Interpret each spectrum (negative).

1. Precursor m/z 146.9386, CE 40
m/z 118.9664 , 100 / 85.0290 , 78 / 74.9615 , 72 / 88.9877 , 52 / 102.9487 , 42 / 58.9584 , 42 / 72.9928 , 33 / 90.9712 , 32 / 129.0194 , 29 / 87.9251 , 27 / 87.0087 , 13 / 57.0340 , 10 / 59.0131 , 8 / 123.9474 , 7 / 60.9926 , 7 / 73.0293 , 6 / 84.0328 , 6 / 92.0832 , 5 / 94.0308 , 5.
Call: Likely inorganic or metal-containing ion. The spectrum may be mixed. Elutes at 2.0 min.

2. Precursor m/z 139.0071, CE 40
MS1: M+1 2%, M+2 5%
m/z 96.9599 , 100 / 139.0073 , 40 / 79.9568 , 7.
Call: Likely formula C3H8O4S ([M-H]-, ion C3H7O4S-). Elutes at 2.0 min.
Peak assignments: 139.0073 = C3H7O4S- precursor; 96.9599 = HO4S- loss of C3H6
Ranked candidates for C3H8O4S [M-H]-: propan-2-yl hydrogen sulfate, CC(C)OS(=O)(=O)O: 0.24; propyl hydrogen sulfate, CCCOS(=O)(=O)O: 0.21; 2-hydroxypropane-1-sulfonic acid, CC(O)CS(=O)(=O)O: 0.05; none of these: 0.50

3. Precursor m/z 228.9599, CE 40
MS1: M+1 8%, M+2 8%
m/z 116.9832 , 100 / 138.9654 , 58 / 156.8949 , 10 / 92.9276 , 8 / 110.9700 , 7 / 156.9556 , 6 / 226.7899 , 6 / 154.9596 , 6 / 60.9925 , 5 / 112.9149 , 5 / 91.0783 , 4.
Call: Likely inorganic or metal-containing ion. Elutes at 2.0 min.

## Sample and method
Organism or sample type: Canis lupus familiaris
Instrument: Thermo Q Exactive Orbitrap
Material: serum
Run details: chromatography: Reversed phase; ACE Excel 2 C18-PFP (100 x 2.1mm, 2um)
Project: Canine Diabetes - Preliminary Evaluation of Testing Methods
